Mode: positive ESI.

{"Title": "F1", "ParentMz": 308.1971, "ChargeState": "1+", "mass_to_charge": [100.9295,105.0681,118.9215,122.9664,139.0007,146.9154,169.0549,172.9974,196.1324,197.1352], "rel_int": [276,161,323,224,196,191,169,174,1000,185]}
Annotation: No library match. Formula: undetermined. Retention time: 761 s.

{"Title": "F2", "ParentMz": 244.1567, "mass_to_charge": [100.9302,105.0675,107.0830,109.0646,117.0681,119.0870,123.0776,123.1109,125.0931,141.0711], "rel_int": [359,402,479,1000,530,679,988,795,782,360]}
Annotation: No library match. Formula: undetermined. Retention time: 762 s.

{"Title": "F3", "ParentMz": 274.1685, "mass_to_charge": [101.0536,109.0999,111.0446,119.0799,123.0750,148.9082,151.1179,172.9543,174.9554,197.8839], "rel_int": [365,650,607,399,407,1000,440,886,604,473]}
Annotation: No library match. Formula: undetermined. Retention time: 776 s.

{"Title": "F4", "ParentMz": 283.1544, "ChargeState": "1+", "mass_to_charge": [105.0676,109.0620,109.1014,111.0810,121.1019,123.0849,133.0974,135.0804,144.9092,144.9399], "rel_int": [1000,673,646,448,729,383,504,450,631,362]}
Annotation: C15H23O5+; most likely C15H22O5 as [M+H]+. No structure assigned. Much of the strong signal is not assigned to this ion. Retention time: 772 s.

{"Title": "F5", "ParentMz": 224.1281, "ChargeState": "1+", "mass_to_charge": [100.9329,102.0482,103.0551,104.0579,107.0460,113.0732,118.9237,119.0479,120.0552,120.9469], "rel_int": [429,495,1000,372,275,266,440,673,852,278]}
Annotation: Composition C12H18NO3+; not identified further. Much of the strong signal is not assigned to this ion. Retention time: 775 s.

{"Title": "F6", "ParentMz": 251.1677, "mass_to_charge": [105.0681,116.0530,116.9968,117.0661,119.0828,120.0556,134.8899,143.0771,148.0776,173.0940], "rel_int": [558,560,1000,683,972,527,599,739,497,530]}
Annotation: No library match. Formula: undetermined. Retention time: 777 s.

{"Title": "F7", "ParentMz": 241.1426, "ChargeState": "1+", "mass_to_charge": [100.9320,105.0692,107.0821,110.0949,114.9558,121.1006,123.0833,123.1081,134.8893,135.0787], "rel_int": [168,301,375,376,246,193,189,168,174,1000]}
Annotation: Tentative composition C13H21O4+. This spectrum alone may not be enough to confirm it. Much of the strong signal is not assigned to this ion. Retention time: 770 s.

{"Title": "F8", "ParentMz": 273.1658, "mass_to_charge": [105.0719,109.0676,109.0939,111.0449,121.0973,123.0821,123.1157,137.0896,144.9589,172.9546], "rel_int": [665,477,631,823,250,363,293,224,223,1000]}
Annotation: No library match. Formula: undetermined. Low-mass fragments fit 121.0973 C4H13N2O2+, 111.0449 C6H7O2+. Retention time: 764 s.

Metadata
Listed for the study as a whole: rat, mouse
MS platform: 6530 QTOF/MS
Preparation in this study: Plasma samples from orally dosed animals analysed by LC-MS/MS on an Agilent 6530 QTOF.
This injection: material: plasma
Study: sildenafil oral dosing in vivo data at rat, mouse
